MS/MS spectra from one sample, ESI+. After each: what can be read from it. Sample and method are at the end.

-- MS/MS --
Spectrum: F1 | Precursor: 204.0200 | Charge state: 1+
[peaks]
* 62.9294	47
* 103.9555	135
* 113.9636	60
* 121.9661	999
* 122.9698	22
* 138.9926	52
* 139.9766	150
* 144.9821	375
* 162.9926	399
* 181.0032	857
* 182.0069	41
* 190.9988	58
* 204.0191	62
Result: Likely metal adduct ion. RT = 7.7 min

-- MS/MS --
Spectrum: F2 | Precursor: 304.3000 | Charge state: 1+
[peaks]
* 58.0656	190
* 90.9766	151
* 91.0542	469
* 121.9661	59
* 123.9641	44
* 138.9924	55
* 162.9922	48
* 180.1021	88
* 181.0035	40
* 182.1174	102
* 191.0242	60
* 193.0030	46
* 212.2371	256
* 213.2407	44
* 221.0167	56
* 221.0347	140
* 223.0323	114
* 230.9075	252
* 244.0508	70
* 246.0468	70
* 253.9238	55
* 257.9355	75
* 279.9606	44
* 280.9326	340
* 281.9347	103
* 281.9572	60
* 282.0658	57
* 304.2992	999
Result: [M]+ of C21H38N: Benzododecinium, CCCCCCCCCCCC[N+](C)(C)Cc1ccccc1, or an isomer much like it. RT = 7.7 min

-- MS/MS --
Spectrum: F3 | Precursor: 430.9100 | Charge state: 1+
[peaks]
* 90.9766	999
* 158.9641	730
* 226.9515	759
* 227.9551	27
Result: Likely inorganic or metal-containing ion. RT = 7.7 min

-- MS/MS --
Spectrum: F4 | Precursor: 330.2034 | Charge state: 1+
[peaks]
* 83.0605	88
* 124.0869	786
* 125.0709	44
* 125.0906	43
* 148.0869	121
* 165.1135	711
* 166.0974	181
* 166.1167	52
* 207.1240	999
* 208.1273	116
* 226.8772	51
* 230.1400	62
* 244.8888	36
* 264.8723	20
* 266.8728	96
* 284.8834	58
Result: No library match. Formula candidates: C16H24N7O+ 0.08. Low-mass fragments fit 83.0605 C4H7N2+. RT = 7.7 min

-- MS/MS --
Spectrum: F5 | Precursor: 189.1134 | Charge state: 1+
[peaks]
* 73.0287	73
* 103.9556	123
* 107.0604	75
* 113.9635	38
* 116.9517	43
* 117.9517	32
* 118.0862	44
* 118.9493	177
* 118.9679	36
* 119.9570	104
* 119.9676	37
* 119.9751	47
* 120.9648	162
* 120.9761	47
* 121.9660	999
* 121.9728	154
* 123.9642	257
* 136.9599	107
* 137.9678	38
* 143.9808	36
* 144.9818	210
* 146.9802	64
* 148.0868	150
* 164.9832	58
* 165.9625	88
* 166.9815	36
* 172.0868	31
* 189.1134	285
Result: Composition C10H13N4+; not identified further. A better scan would help confirm this. Much of the strong signal is not assigned to this ion. RT = 7.7 min

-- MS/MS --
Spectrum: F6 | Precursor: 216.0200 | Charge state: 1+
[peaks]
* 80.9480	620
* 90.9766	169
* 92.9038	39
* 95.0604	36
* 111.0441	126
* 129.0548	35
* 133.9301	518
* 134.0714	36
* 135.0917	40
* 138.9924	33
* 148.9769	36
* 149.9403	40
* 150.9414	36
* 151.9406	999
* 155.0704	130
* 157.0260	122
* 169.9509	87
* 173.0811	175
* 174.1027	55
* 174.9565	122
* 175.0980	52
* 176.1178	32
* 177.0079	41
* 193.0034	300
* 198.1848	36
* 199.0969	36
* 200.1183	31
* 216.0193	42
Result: Likely inorganic or metal-containing ion. A better scan would help confirm this. RT = 7.7 min

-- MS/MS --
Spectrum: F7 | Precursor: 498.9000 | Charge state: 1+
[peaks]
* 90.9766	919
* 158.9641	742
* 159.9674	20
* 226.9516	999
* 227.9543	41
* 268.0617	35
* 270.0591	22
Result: Likely salt cluster ion: C7H3O10F6Na6+. RT = 7.7 min

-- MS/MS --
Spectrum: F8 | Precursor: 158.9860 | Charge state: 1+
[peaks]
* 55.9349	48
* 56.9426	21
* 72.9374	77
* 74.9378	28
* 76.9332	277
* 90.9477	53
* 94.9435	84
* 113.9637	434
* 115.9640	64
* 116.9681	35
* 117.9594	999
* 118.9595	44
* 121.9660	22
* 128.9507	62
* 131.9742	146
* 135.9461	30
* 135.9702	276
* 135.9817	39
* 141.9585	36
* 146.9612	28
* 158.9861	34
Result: Likely inorganic or metal-containing ion. RT = 7.7 min

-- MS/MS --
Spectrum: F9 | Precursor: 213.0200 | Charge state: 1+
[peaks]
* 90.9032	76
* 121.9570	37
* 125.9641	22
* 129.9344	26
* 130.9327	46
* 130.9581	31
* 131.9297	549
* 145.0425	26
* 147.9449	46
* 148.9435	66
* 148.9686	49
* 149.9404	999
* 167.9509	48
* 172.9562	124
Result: Likely inorganic or metal-containing ion. RT = 7.7 min

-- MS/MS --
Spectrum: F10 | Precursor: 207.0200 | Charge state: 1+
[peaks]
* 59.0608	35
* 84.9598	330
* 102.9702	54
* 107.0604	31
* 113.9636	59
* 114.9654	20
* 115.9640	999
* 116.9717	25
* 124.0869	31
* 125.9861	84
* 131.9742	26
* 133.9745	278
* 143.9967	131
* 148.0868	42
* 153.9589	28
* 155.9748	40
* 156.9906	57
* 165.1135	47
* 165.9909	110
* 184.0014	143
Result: Likely inorganic or metal-containing ion. RT = 7.8 min

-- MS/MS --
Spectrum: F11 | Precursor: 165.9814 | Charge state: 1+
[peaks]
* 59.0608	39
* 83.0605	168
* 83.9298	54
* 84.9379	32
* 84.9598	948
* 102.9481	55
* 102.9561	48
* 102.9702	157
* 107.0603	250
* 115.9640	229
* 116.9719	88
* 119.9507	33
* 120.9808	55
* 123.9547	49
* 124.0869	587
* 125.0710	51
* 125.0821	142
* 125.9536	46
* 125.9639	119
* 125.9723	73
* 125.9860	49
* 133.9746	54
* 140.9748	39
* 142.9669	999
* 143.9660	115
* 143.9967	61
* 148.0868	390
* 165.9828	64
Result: Likely inorganic or metal-containing ion. RT = 7.7 min

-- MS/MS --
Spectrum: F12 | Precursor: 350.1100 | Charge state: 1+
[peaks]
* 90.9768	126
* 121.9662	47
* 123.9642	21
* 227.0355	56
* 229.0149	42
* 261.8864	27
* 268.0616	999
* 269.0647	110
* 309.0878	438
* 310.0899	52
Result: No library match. No formula scored well. RT = 7.7 min

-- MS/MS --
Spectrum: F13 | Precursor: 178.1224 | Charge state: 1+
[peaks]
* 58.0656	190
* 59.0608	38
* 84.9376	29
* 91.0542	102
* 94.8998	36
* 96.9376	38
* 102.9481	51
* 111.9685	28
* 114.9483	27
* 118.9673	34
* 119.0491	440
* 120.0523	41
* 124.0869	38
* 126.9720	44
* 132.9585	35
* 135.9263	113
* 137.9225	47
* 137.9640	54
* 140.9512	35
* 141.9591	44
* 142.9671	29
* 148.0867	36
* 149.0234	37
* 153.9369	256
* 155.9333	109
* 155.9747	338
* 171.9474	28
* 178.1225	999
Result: C11H16NO+; most likely C11H16NO as [M]+. No structure assigned. RT = 7.7 min

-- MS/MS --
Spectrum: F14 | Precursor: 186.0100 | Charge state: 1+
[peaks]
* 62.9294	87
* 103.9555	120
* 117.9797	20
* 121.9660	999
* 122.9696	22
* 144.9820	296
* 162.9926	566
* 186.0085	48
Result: Likely inorganic or metal-containing ion. RT = 7.7 min

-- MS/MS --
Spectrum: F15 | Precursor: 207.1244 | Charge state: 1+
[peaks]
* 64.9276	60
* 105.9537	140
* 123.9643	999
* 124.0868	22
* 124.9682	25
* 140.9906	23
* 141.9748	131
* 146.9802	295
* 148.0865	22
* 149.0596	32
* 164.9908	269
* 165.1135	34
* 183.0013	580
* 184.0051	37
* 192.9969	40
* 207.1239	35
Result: Best ion formula, uncertain: C10H15N4O+. A better scan would help confirm this. Much of the strong signal is not assigned to this ion. RT = 7.7 min

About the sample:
Sample origin: Rattus norvegicus
Mass spectrometer: Q Exactive
Material: feces
Dataset: ONR RatStudy
Keywords: Sleep Deprivation
Repository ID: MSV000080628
